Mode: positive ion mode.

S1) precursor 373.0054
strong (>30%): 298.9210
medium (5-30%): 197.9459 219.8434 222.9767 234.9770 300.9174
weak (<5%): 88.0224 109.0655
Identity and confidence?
Reads as inorganic or metal-containing ion. Estimated probability 0.80. It comes off at 204 s.

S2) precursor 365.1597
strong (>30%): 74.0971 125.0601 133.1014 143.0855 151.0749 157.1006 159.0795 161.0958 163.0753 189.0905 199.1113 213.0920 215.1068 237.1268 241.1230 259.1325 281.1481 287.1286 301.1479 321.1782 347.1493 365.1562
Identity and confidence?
C19H25O7+; most likely C19H24O7 as [M+H]+. No structure assigned. Estimated probability 0.84. It comes off at 210 s.
Peaks: 125.0601 C7H9O2+ | 133.1014 C10H13+ | 143.0855 C11H11+ | 151.0749 C9H11O2+ | 157.1006 C12H13+ | 161.0958 C11H13O+ | 163.0753 C10H11O2+ | 189.0905 C12H13O2+ | 199.1113 C14H15O+ | 213.0920 C14H13O2+ | 215.1068 C14H15O2+ | 237.1268 C17H17O+ | 241.1230 C16H17O2+ | 259.1325 C16H19O3+ | 287.1286 C17H19O4+ loss of C2H6O3 | 347.1493 C19H23O6+ loss of H2O | 365.1562 C19H25O7+ precursor

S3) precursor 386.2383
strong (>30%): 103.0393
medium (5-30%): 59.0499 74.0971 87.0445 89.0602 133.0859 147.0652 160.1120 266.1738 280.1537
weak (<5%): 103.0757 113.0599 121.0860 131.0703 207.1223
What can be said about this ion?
C16H36NO9+; most likely C16H32O9 as [M+NH4]+. No structure assigned. Estimated probability 0.90. It comes off at 216 s.
Chance of each structure for C16H32O9 [M+NH4]+: CC(C)(C)OC(=O)COCCOCCOCCOCCOCCOO (in silico) (0.09) | CCOC(=O)COCCOCCOCCOCCOCCOCCO (0.04) | none of these (0.87)
Peaks: 59.0499 C3H7O+ | 87.0445 C4H7O2+ | 89.0602 C4H9O2+ | 103.0393 C4H7O3+ | 131.0703 C6H11O3+ | 133.0859 C6H13O3+ | 147.0652 C6H11O4+ | 160.1120 C11H14N+ | 207.1223 C9H19O5+

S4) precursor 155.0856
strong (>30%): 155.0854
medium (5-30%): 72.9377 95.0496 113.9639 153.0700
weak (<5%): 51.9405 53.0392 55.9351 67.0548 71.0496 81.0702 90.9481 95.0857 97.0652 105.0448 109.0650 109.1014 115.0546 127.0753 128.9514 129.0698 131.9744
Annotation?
Best ion formula, uncertain: C12H11+. The call may need more than this one scan. It comes off at 214 s.

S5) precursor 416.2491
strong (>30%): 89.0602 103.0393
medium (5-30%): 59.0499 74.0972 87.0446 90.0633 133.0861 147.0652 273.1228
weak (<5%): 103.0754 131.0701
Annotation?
C17H38NO10+; most likely C17H34O10 as [M+NH4]+. No structure assigned. Estimated probability 0.90. It comes off at 202 s.
Chance of each structure for C17H34O10 [M+NH4]+: COC(=O)COCCOCCOCCOCCOCCOCCOCCO (0.37) | O=C(O)CCOCCOCCOCCOCCOCCOCCOCCO (0.07) | none of these (0.56)
Peaks: 59.0499 C3H7O+ | 87.0446 C4H7O2+ | 89.0602 C4H9O2+ | 103.0393 C4H7O3+ | 103.0754 C5H11O2+ | 131.0701 C6H11O3+ | 133.0861 C6H13O3+ | 147.0652 C6H11O4+

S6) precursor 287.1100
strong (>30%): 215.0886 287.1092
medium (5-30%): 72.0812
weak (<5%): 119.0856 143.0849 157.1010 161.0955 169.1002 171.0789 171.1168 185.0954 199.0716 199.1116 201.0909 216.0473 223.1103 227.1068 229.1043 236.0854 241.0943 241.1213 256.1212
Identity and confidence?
Ion formula C11H20NaO7+; adduct and structure open. This ion alone may not settle the call. It comes off at 203 s.

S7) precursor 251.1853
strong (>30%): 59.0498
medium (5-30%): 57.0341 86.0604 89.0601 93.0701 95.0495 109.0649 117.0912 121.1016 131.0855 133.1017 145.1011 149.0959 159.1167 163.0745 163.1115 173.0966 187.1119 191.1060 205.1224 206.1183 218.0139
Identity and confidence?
Best ion formula, uncertain: C12H27O5+. Likely class: Organooxygen compounds. Estimated probability 0.65. It comes off at 211 s.
Chance of each structure for C12H26O5 [M+H]+: Tetrapropylene glycol, CC(O)COC(C)COC(C)COC(C)CO (0.38) | CC(O)COC(C)COCC(C)OCC(C)O (0.04) | none of these (0.58)
Peaks: 57.0341 C3H5O+ | 59.0498 C3H7O+ | 89.0601 C4H9O2+ | 93.0701 C7H9+ | 95.0495 C6H7O+ | 109.0649 C7H9O+ | 117.0912 C6H13O2+ | 121.1016 C9H13+ | 131.0855 C10H11+ | 133.1017 C10H13+ | 149.0959 C10H13O+ | 163.1115 C11H15O+ loss of CH12O4

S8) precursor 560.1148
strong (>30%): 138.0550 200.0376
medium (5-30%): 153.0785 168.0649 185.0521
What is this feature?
Best ion formula, uncertain: C22H24F2N3O10S+. Estimated probability 0.75. It comes off at 197 s.
Peaks: 138.0550 C7H8NO2+

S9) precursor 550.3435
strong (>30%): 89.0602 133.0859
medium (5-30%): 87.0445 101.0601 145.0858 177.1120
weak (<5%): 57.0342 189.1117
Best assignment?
[M+NH4]+ of C23H48O13; a weak lead is OCCOCCOCCOCC(COCCOCCO)(COCCOCCO)COCCOCCO or something close to it. Estimated probability 0.51. It comes off at 198 s.
Peaks: 57.0342 C3H5O+ | 87.0445 C4H7O2+ | 89.0602 C4H9O2+ | 101.0601 C5H9O2+ | 133.0859 C6H13O3+ | 145.0858 C7H13O3+ | 177.1120 C8H17O4+

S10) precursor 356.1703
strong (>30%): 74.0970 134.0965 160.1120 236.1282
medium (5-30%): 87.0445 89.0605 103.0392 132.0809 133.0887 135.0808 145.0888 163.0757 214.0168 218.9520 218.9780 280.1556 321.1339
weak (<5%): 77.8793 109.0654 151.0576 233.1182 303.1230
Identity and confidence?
C17H26NO7+; most likely C17H25NO7 as [M+H]+. No structure assigned. Likely class: Benzene and substituted derivatives. Estimated probability 0.73. It comes off at 205 s.
Peaks: 74.0970 C4H12N+ | 87.0445 C4H7O2+ | 89.0605 C4H9O2+ | 103.0392 C4H7O3+ | 132.0809 C9H10N+ | 133.0887 C9H11N+• | 134.0965 C9H12N+ | 135.0808 C9H11O+ | 145.0888 C10H11N+• | 160.1120 C11H14N+ | 163.0757 C10H11O2+ | 233.1182 C14H17O3+ | 236.1282 C13H18NO3+ | 280.1556 C15H22NO4+ loss of C2H4O3 | 303.1230 C17H19O5+ loss of 2 H2O + NH3 | 321.1339 C17H21O6+ loss of H2O + NH3

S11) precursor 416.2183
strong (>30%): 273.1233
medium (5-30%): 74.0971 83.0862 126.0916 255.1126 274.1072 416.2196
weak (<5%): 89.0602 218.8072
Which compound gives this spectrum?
Best ion formula, uncertain: C22H30N3O5+. Estimated probability 0.66. It comes off at 207 s.
Peaks: 74.0971 C4H12N+ | 83.0862 C6H11+ | 126.0916 C7H12NO+ | 255.1126 C15H15N2O2+ | 273.1233 C15H17N2O3+ | 274.1072 C15H16NO4+ | 416.2196 C22H30N3O5+ precursor

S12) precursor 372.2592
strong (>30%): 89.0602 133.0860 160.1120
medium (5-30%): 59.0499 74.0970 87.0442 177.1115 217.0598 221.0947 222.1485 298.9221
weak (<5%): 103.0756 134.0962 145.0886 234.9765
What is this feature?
Ion formula C16H38NO8+; adduct and structure open. Likely class: Organooxygen compounds. A better scan would help confirm this. Estimated probability 0.98. It comes off at 207 s.
Peaks: 59.0499 C3H7O+ | 87.0442 C4H7O2+ | 89.0602 C4H9O2+ | 133.0860 C6H13O3+ | 160.1120 C11H14N+ | 177.1115 C8H17O4+

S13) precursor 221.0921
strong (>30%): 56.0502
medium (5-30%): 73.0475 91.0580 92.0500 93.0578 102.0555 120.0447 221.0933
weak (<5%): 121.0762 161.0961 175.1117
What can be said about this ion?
C11H13N2O3+; most likely C11H12N2O3 as [M+H]+. No structure assigned. Estimated probability 0.87. It comes off at 197 s.
Chance of each structure for C11H12N2O3 [M+H]+: 1-(phenylcarbamoyl)azetidine-2-carboxylic acid, O=C(O)C1CCN1C(=O)Nc1ccccc1 (0.18) | none of these (0.82)
Peaks: 56.0502 C3H6N+ | 92.0500 C6H6N+ | 102.0555 C4H8NO2+ | 120.0447 C7H6NO+ | 121.0762 C7H9N2+ | 221.0933 C11H13N2O3+ precursor

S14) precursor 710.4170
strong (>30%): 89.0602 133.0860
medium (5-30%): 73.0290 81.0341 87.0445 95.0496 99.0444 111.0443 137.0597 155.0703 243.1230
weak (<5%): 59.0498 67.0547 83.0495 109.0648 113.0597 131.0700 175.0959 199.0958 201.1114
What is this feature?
Low-mass fragments fit 155.0703 C8H11O3+, 133.0860 C6H13O3+, 111.0443 C6H7O2+, 99.0444 C5H7O2+, 95.0496 C6H7O+, 89.0602 C4H9O2+, 87.0445 C4H7O2+, 81.0341 C5H5O+. It comes off at 212 s.

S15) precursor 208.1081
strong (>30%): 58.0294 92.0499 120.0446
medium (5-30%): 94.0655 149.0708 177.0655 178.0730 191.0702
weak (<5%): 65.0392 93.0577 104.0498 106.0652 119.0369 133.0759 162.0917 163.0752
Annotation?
C10H14N3O2+; most likely C10H13N3O2 as [M+H]+. No structure assigned. Estimated probability 0.86. It comes off at 216 s.
Chance of each structure for C10H13N3O2 [M+H]+: CNC(=O)C(=O)N(NC)c1ccccc1 (in silico) (0.12) | 1-(methylamino)-3-(2-oxoethyl)-1-phenylurea, CNN(C(=O)NCC=O)c1ccccc1 (0.03) | CNN(C(=O)N(C)C=O)c1ccccc1 (in silico) (0.03) | none of these (0.82)
Peaks: 58.0294 C2H4NO+ | 65.0392 C5H5+ | 92.0499 C6H6N+ | 94.0655 C6H8N+ | 120.0446 C7H6NO+ loss of C3H8N2O | 149.0708 C8H9N2O+ loss of C2H5NO | 177.0655 C9H9N2O2+ loss of CH5N

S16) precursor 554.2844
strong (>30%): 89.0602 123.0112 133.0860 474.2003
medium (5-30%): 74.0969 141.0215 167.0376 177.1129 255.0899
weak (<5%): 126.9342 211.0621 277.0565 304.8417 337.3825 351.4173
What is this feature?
Low-mass fragments fit 133.0860 C6H13O3+, 89.0602 C4H9O2+, 74.0969 C4H12N+. It comes off at 210 s.

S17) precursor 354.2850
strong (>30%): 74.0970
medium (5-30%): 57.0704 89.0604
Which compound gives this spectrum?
Best ion formula, uncertain: C17H40NO6+. Estimated probability 0.53. It comes off at 209 s.
Peaks: 57.0704 C4H9+ | 89.0604 C4H9O2+

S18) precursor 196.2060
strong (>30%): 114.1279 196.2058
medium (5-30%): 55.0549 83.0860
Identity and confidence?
Tentatively N,N-Dicyclohexylmethylamine, CN(C1CCCCC1)C1CCCCC1 (C13H25N, [M+H]+). Likely class: Organonitrogen compounds. Estimated probability 0.60. It comes off at 199 s.
Chance of each structure for C13H25N [M+H]+: N,N-Dicyclohexylmethylamine, CN(C1CCCCC1)C1CCCCC1 (0.60) | N-hept-6-enylcyclohexanamine, C=CCCCCCNC1CCCCC1 (0.07) | none of these (0.33)
Peaks: 55.0549 C4H7+ | 83.0860 C6H11+ | 114.1279 C7H16N+ loss of C6H10 | 196.2058 C13H26N+ precursor

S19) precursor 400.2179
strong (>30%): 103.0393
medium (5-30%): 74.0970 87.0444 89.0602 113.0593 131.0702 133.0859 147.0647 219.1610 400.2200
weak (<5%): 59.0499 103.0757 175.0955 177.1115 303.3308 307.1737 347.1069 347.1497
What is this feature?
Best ion formula, uncertain: C16H34NO10+. Estimated probability 0.68. It comes off at 206 s.
Peaks: 59.0499 C3H7O+ | 87.0444 C4H7O2+ | 89.0602 C4H9O2+ | 103.0393 C4H7O3+ | 103.0757 C5H11O2+ | 113.0593 C6H9O2+ | 131.0702 C6H11O3+ | 133.0859 C6H13O3+ | 147.0647 C6H11O4+ | 177.1115 C8H17O4+ | 400.2200 C16H34NO10+ precursor

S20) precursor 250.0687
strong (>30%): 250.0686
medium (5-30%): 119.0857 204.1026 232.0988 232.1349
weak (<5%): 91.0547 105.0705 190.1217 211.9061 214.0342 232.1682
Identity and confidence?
Ion formula C10H13NNaO5+; adduct and structure open. This ion alone may not settle the call. It comes off at 205 s.

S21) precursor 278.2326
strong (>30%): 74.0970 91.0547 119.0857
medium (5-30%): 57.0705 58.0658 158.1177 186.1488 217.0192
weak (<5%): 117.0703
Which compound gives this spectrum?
Best ion formula, uncertain: C14H32NO4+. Estimated probability 0.71. It comes off at 217 s.
Peaks: 57.0705 C4H9+ | 58.0658 C3H8N+ | 74.0970 C4H12N+ | 91.0547 C7H7+ | 119.0857 C9H11+

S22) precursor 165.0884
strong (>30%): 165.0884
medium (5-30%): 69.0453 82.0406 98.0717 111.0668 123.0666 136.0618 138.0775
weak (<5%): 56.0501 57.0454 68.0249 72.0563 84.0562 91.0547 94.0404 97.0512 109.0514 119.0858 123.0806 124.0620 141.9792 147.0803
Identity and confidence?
C6H9N6+; most likely C6H8N6 as [M+H]+. No structure assigned. Estimated probability 0.87. It comes off at 211 s.
Peaks: 56.0501 C3H6N+ | 57.0454 C2H5N2+ | 69.0453 C3H5N2+ loss of C3H4N4 | 82.0406 C3H4N3+ loss of C3H5N3 | 84.0562 C3H6N3+ loss of C3H3N3 | 94.0404 C4H4N3+ loss of C2H5N3 | 98.0717 C4H8N3+ loss of C2HN3 | 109.0514 C4H5N4+ loss of C2H4N2 | 111.0668 C4H7N4+ loss of C2H2N2 | 123.0666 C5H7N4+ loss of CH2N2 | 136.0618 C5H6N5+ loss of CH3N | 138.0775 C5H8N5+ loss of HCN | 165.0884 C6H9N6+ precursor

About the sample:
Source given for the study: environmental samples
Instrument: Q Exactive HF
Preparation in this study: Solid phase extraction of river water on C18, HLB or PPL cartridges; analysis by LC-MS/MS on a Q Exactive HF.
Extract: PPL solid phase extraction
Material: river water dissolved organic matter
Data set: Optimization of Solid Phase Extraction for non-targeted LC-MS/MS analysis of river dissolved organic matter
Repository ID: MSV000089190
